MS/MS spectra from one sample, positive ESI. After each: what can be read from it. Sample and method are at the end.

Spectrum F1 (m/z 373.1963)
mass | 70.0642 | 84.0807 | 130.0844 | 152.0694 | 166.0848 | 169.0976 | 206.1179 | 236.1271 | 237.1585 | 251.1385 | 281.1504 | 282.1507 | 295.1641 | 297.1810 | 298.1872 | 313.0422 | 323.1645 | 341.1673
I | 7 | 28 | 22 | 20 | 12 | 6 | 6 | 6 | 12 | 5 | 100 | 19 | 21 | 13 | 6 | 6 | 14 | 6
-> Ion formula probably C17H29N2O7+. This ion alone may not settle the call. It comes off at 1.2 min.

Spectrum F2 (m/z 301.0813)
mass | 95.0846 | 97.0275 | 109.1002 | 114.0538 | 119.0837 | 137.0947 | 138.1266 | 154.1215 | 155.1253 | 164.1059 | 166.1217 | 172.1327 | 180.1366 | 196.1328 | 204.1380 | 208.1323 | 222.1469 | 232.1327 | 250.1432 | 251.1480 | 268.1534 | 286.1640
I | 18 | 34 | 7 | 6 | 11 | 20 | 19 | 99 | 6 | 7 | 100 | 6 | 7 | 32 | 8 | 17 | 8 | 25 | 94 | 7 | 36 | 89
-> Low-mass fragments fit 114.0538 C5H8NO2+, 109.1002 C8H13+, 97.0275 C5H5O2+, 95.0846 C7H11+. Formula: undetermined. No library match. It comes off at 1.3 min.

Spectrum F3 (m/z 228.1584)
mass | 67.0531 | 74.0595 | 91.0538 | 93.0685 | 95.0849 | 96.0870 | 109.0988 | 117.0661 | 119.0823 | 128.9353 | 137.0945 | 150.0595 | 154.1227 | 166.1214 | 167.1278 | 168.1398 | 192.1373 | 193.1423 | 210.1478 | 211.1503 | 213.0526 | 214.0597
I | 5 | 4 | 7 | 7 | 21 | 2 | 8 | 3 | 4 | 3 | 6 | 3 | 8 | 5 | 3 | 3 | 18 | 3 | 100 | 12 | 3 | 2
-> Mass differences fit 2 H2O to 192.1373. Ion C12H22NO3+, likely [M+H]+ of C12H21NO3; structure open. (p = 0.85). It comes off at 1.5 min.

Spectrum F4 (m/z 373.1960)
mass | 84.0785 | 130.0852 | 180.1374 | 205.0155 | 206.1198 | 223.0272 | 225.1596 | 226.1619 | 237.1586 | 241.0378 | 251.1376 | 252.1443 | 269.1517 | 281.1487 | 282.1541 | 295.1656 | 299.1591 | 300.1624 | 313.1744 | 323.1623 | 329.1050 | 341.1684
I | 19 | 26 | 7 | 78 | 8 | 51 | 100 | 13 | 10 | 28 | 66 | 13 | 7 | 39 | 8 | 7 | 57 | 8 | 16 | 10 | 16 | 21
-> Mass differences fit CH4O to 341.1684. Low-mass fragments fit 130.0852 C6H12NO2+. Formula: undetermined. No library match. It comes off at 2.4 min.

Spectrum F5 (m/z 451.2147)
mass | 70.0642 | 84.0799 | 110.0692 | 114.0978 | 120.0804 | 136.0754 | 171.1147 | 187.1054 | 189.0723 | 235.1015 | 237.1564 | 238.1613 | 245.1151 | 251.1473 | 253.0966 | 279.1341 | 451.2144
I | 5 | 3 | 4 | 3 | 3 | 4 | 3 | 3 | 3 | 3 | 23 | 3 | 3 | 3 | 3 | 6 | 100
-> Ion formula probably C19H32N4NaO7+. This ion alone may not settle the call. (p = 0.70). It comes off at 2.5 min.

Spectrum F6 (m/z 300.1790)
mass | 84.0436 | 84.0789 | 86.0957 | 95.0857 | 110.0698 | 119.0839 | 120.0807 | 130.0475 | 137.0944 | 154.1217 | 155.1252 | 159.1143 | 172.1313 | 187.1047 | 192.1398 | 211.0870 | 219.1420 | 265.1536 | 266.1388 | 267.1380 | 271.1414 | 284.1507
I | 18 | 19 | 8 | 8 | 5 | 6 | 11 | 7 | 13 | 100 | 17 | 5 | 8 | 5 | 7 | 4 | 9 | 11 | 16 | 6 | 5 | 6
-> Low-mass fragments fit 154.1217 C9H16NO+, 119.0839 C9H11+, 86.0957 C5H12N+, 84.0436 C4H6NO+. Possible markers: 84.0436 (glutamate or glutamine fragment). Ranked ion formulas (unconfirmed): C15H26NO5+ 0.11. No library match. It comes off at 2.5 min.

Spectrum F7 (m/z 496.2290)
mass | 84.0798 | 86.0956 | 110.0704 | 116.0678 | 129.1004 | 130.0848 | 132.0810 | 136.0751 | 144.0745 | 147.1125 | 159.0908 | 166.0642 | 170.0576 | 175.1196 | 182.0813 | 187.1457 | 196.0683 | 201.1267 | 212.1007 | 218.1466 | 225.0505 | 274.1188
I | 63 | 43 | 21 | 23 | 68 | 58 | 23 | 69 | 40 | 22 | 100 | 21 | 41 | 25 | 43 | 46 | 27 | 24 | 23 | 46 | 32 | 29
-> Low-mass fragments fit 159.0908 C10H11N2+, 136.0751 C8H10NO+, 110.0704 C5H8N3+, 86.0956 C5H12N+, 84.0798 C5H10N+. Possible markers: 159.0908 (tryptophan immonium), 136.0751 (tyrosine immonium), 110.0704 (histidine immonium). Formula: undetermined. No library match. It comes off at 2.7 min.

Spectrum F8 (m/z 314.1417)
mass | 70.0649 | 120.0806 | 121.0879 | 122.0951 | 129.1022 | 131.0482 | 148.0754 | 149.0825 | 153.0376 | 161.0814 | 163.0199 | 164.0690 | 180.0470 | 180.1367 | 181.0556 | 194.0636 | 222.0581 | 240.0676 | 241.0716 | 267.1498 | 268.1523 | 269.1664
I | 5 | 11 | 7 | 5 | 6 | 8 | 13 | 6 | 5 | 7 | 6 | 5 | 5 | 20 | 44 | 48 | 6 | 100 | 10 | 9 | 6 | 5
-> Ion C15H24NO4S+, likely [M+H]+ of C15H23NO4S; structure open. (p = 0.79). It comes off at 2.7 min.

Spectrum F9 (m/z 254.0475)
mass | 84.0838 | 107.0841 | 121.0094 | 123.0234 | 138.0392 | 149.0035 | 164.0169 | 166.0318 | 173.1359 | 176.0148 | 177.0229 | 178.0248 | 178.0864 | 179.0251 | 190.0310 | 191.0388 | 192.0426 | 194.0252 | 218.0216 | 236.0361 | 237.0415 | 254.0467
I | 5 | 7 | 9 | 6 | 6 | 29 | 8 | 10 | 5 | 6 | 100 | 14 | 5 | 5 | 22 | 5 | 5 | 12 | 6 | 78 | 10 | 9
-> Mass differences fit H2O to 236.0361, C2H4O2 to 194.0252, CH2O2 + H2O to 190.0310. Low-mass fragments fit 107.0841 C8H11+. Ranked ion formulas (unconfirmed): C11H12NO4S+ 0.70. If right, neutral C11H11NO4S, [M+H]+. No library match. It comes off at 2.9 min.

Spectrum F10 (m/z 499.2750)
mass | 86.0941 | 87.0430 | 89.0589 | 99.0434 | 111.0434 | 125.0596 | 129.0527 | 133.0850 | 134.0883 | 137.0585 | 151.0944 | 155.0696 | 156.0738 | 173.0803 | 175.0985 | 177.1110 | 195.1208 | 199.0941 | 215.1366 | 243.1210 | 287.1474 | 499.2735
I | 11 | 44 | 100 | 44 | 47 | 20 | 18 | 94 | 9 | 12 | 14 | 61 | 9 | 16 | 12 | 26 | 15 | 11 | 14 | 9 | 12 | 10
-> Ion C22H43O12+, likely [M+H]+ of C22H42O12; structure open. (p = 0.90). It comes off at 3.1 min.
Candidates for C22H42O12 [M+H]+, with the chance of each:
OCCOCCOCCOCCOC1COC2C(OCCOCCOCCOCCO)COC12 (43%)
O=C(CCCCC(=O)OCCOCCOCCOCCO)OCCOCCOCCOCCO (11%)
other (46%)

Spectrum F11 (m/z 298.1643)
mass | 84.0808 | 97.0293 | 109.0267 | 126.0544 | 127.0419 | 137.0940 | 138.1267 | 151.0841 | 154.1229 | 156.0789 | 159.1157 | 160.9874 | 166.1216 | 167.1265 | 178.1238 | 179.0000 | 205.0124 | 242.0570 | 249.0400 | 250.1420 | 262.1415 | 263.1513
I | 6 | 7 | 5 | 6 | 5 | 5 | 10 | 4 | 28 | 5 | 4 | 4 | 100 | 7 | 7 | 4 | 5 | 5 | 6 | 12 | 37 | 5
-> Mass differences fit 2 H2O to 262.1415, C5H8O4 to 166.1216. The ion is C15H24NO5+. A better scan would help confirm this. (p = 0.93). It comes off at 3.1 min.

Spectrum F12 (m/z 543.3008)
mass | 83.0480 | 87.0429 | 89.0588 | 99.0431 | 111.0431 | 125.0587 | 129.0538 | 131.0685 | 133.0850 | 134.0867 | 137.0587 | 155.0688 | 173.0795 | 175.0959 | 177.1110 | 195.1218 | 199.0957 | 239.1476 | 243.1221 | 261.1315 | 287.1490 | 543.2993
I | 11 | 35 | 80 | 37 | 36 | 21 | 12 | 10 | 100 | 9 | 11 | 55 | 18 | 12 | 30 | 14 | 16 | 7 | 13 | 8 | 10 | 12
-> Ion C24H47O13+, likely [M+H]+ of C24H46O13; structure open. (p = 0.88). It comes off at 3.2 min.
Candidates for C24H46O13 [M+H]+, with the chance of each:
OCCOCCOCCOCCOCCOC1COC2C(OCCOCCOCCOCCO)COC12 (in silico) (9%)
O=C(O)CCCCC(=O)OCCOCCOCCOCCOCCOCCOCCOCCOCCO (4%)
other (87%)

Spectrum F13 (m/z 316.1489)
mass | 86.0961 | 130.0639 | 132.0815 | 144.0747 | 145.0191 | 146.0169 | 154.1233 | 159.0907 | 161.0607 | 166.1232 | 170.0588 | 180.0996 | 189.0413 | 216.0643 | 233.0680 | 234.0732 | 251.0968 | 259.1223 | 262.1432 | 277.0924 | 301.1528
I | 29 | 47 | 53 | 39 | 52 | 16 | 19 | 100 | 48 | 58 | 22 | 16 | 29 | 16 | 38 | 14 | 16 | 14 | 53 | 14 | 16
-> Low-mass fragments fit 130.0639 C9H8N+, 86.0961 C5H12N+. Possible markers: 130.0639 (indole methylene), 86.0961 (leucine or isoleucine immonium). Formula: undetermined. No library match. It comes off at 3.3 min.

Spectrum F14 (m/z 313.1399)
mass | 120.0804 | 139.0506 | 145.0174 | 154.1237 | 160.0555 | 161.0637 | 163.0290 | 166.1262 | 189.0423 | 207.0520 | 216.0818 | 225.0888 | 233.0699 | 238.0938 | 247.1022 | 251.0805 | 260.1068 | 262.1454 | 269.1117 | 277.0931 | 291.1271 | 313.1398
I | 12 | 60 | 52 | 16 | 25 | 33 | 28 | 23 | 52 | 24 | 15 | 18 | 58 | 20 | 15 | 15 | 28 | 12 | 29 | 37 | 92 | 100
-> Low-mass fragments fit 120.0804 C8H10N+. Formula: undetermined. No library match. It comes off at 3.3 min.

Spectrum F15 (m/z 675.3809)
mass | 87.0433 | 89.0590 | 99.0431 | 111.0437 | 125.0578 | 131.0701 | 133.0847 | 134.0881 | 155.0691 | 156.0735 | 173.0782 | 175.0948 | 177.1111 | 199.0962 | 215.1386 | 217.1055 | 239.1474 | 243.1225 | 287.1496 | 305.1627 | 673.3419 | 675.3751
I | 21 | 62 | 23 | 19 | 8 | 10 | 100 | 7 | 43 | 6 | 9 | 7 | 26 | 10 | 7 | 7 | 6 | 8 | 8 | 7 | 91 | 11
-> Low-mass fragments fit 155.0691 C8H11O3+, 133.0847 C6H13O3+, 111.0437 C6H7O2+, 99.0431 C5H7O2+, 89.0590 C4H9O2+, 87.0433 C4H7O2+. Possible markers: 133.0847 (polyethylene glycol unit), 89.0590 (polyethylene glycol unit). Formula: undetermined. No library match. It comes off at 3.4 min.

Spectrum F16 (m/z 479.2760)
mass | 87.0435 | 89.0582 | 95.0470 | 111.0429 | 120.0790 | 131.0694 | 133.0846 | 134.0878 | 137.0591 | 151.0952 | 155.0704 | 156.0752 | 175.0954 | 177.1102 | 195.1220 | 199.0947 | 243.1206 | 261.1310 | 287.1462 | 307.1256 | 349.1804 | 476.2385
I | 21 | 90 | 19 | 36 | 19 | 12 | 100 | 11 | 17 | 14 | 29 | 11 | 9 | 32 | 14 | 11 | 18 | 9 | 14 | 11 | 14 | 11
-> Low-mass fragments fit 137.0591 C8H9O2+, 133.0846 C6H13O3+, 131.0694 C6H11O3+, 87.0435 C4H7O2+. Possible markers: 133.0846 (polyethylene glycol unit). Formula: undetermined. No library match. It comes off at 3.6 min.

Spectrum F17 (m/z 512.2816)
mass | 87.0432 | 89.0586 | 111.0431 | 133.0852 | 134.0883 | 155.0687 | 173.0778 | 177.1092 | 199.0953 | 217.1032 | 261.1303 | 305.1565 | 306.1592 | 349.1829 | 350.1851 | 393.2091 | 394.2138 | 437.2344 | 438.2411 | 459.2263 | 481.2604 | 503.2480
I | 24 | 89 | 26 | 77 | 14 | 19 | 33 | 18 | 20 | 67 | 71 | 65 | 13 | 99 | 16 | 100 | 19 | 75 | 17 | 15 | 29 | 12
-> Low-mass fragments fit 133.0852 C6H13O3+, 111.0431 C6H7O2+, 89.0586 C4H9O2+, 87.0432 C4H7O2+. Possible markers: 133.0852 (polyethylene glycol unit), 89.0586 (polyethylene glycol unit). Formula: undetermined. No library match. It comes off at 3.6 min.

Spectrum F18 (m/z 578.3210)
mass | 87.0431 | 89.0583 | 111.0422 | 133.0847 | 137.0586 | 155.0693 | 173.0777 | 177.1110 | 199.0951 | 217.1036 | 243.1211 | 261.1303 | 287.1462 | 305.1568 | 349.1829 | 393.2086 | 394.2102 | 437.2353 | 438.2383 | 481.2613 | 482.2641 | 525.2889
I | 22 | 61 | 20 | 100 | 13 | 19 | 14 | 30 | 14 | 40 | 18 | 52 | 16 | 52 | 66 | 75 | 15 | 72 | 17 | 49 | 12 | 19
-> Low-mass fragments fit 155.0693 C8H11O3+, 133.0847 C6H13O3+, 89.0583 C4H9O2+, 87.0431 C4H7O2+. Possible markers: 133.0847 (polyethylene glycol unit), 89.0583 (polyethylene glycol unit). Formula: undetermined. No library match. It comes off at 3.8 min.

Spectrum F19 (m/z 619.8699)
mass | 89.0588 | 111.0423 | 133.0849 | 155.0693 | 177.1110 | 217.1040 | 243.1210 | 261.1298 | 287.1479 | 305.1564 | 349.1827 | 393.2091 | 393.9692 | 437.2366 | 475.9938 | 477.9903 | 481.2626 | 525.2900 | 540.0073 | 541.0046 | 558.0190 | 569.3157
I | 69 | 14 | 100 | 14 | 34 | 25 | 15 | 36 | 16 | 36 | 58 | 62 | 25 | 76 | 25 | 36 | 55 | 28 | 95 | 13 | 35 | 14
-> Low-mass fragments fit 155.0693 C8H11O3+, 133.0849 C6H13O3+, 89.0588 C4H9O2+. Possible markers: 133.0849 (polyethylene glycol unit), 89.0588 (polyethylene glycol unit). Formula: undetermined. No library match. It comes off at 3.9 min.

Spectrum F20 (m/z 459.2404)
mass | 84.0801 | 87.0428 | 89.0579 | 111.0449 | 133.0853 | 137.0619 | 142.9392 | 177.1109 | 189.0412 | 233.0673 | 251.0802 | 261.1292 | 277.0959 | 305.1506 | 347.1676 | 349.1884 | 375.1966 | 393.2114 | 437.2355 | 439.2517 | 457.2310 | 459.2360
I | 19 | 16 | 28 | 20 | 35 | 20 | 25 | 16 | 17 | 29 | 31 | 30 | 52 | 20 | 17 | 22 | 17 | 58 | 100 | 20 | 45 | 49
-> Low-mass fragments fit 133.0853 C6H13O3+, 87.0428 C4H7O2+, 84.0801 C5H10N+. Possible markers: 133.0853 (polyethylene glycol unit), 84.0801 (lysine or pipecolate immonium). Formula: undetermined. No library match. It comes off at 4.0 min.

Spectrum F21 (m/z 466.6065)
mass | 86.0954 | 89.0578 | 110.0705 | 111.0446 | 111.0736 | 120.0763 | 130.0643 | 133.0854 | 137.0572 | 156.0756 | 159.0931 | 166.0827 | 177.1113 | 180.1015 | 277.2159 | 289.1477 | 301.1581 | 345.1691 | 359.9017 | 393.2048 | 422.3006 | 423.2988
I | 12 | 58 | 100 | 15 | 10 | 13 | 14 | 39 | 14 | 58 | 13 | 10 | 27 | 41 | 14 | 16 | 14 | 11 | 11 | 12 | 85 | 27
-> Low-mass fragments fit 156.0756 C6H10N3O2+, 133.0854 C6H13O3+, 130.0643 C9H8N+, 110.0705 C5H8N3+, 86.0954 C5H12N+. Possible markers: 133.0854 (polyethylene glycol unit), 110.0705 (histidine immonium). Formula: undetermined. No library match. It comes off at 4.0 min.

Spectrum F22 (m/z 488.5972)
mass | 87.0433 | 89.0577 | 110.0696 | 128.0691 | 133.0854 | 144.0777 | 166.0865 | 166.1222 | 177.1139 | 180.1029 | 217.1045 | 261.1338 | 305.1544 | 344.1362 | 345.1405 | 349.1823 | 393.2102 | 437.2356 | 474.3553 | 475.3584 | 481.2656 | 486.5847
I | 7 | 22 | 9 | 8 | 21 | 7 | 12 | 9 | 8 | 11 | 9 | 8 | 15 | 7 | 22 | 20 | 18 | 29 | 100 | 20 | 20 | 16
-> Low-mass fragments fit 133.0854 C6H13O3+, 87.0433 C4H7O2+. Possible markers: 133.0854 (polyethylene glycol unit). Formula: undetermined. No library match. It comes off at 4.0 min.

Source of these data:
Sample origin: Homo sapiens
Mass spectrometer: maXis
Preparation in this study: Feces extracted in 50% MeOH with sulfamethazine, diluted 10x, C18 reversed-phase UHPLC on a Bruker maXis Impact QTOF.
Extract: 50% methanol
Material: feces
Method: C18 RP-UHPLC, Bruker maXis Impact
Clinical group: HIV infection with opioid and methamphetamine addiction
Treatment: no buffer
Title: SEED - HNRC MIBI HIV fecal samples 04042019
